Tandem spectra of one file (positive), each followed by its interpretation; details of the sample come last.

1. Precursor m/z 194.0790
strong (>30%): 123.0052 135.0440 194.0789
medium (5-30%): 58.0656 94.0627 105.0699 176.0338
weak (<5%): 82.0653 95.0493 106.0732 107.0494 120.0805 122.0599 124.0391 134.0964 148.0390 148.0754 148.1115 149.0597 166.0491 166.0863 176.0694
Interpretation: Low-mass fragments fit 148.0754 C9H10NO+, 124.0391 C6H6NO2+, 58.0656 C3H8N+. Tentative formulas, best first: C8H13NNaO3+ (score 0.17, explains 67%). It comes off at 1.0 min.

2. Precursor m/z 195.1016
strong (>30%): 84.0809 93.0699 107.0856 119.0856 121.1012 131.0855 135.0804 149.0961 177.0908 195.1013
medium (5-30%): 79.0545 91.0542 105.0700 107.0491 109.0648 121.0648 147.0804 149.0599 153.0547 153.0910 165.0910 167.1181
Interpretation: Neutral losses: H2O to 177.0908, CH2O2 to 149.0961, C2H4O2 to 135.0804, CH2O2 + H2O to 131.0855. Low-mass fragments fit 153.0910 C9H13O2+, 153.0547 C8H9O3+, 149.0961 C10H13O+, 135.0804 C9H11O+, 131.0855 C10H11+, 121.0648 C8H9O+, 119.0856 C9H11+, 109.0648 C7H9O+, 107.0856 C8H11+, 107.0491 C7H7O+, 105.0700 C8H9+, 93.0699 C7H9+, 91.0542 C7H7+, 84.0809 C5H10N+, 79.0545 C6H7+. Commonly read as 84.0809 (lysine or pipecolate immonium), though other structures fit. It comes off at 1.0 min.

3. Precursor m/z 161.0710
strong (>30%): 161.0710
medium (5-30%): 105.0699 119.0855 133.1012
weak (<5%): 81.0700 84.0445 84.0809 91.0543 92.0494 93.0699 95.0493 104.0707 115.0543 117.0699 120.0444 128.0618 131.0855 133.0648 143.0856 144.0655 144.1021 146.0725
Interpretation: Ion C9H9N2O+, likely [M+H]+ of C9H8N2O; structure open. It comes off at 1.1 min.

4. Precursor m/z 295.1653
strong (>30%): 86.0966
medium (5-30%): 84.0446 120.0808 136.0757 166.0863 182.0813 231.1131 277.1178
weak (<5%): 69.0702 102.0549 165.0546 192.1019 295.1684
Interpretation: Tentatively H-Leu-Tyr-OH, CC(C)CC(N)C(=O)NC(Cc1ccc(O)cc1)C(=O)O or a related isomer (C15H22N2O4, [M+H]+). Class: Carboxylic acids and derivatives. (p = 0.56). It comes off at 1.1 min.
Peaks: 69.0702: C5H9+; 84.0446: C4H6NO+; 86.0966: C5H12N+; 120.0808: C8H10N+ loss of C7H13NO4; 136.0757: C8H10NO+ loss of C7H13NO3; 166.0863: C9H12NO2+ loss of C6H11NO2; 182.0813: C9H12NO3+ loss of C6H11NO; 231.1131: C13H15N2O2+ loss of C2H8O2; 295.1684: C15H23N2O4+ precursor
Ranked candidates for C15H22N2O4 [M+H]+: H-Leu-Tyr-OH, CC(C)CC(N)C(=O)NC(Cc1ccc(O)cc1)C(=O)O (0.56); Ile-Tyr, CCC(C)C(N)C(=O)NC(Cc1ccc(O)cc1)C(=O)O (0.11); something else (0.33)

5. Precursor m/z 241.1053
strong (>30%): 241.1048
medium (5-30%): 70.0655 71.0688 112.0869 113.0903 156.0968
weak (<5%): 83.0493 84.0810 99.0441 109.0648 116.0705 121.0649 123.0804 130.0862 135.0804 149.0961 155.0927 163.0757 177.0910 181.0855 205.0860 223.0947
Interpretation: Neutral losses: H2O to 223.0947. Low-mass fragments fit 155.0927 C6H11N4O+, 149.0961 C10H13O+, 135.0804 C9H11O+, 130.0862 C6H12NO2+, 123.0804 C8H11O+, 121.0649 C8H9O+, 116.0705 C5H10NO2+, 112.0869 C5H10N3+, 109.0648 C7H9O+, 99.0441 C5H7O2+, 84.0810 C5H10N+, 83.0493 C5H7O+, 70.0655 C4H8N+. Commonly read as 84.0810 (lysine or pipecolate immonium), 70.0655 (proline immonium), though other structures fit. It comes off at 1.1 min.

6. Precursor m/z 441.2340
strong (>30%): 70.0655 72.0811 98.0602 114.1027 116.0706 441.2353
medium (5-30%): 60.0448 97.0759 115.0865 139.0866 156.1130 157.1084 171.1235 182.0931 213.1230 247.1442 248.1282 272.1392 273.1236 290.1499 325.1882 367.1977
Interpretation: Best ion formula, uncertain: C20H33N4O7+. Another ion of the same compound would help confirm this. (p = 0.50). It comes off at 1.0 min.
Peaks: 60.0448: C2H6NO+; 70.0655: C4H8N+; 72.0811: C4H10N+; 97.0759: C5H9N2+; 98.0602: C5H8NO+; 114.1027: C5H12N3+; 115.0865: C5H11N2O+; 116.0706: C5H10NO2+; 139.0866: C7H11N2O+; 156.1130: C7H14N3O+; 157.1084: C6H13N4O+; 171.1235: C7H15N4O+; 182.0931: C8H12N3O2+; 213.1230: C10H17N2O3+; 247.1442: C14H19N2O2+ loss of C6H14N2O5; 248.1282: C14H18NO3+ loss of C6H15N3O4; 290.1499: C15H20N3O3+ loss of C5H13NO4; 367.1977: C17H27N4O5+ loss of C3H6O2; 441.2353: C20H33N4O7+ precursor

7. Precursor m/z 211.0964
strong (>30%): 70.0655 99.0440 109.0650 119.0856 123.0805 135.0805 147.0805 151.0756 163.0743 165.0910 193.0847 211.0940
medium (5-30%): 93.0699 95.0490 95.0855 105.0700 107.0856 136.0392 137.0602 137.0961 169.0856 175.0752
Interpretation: Neutral losses: H2O to 193.0847, CH2O2 to 165.0910, C2H4O2 to 151.0756, CH2O2 + H2O to 147.0805. Low-mass fragments fit 151.0756 C9H11O2+, 137.0961 C9H13O+, 137.0602 C8H9O2+, 135.0805 C9H11O+, 123.0805 C8H11O+, 119.0856 C9H11+, 109.0650 C7H9O+, 107.0856 C8H11+, 105.0700 C8H9+, 99.0440 C5H7O2+, 95.0855 C7H11+, 95.0490 C6H7O+, 93.0699 C7H9+, 70.0655 C4H8N+. Commonly read as 70.0655 (proline immonium), though other structures fit. It comes off at 1.0 min.

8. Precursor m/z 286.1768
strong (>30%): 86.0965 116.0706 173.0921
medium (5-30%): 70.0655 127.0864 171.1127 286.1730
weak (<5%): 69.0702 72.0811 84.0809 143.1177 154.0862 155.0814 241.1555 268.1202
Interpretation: Low-mass fragments fit 173.0921 C7H13N2O3+, 171.1127 C8H15N2O2+, 127.0864 C6H11N2O+, 116.0706 C5H10NO2+, 86.0965 C5H12N+, 70.0655 C4H8N+. Commonly read as 86.0965 (leucine or isoleucine immonium), 70.0655 (proline immonium), though other structures fit. Tentative formulas, best first: C13H24N3O4+ (score 0.08, explains 88%). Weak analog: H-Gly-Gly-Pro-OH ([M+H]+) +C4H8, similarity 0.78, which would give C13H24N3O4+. It comes off at 1.1 min.

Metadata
Source given for the study: environmental samples
Instrument: Q Exactive
Method: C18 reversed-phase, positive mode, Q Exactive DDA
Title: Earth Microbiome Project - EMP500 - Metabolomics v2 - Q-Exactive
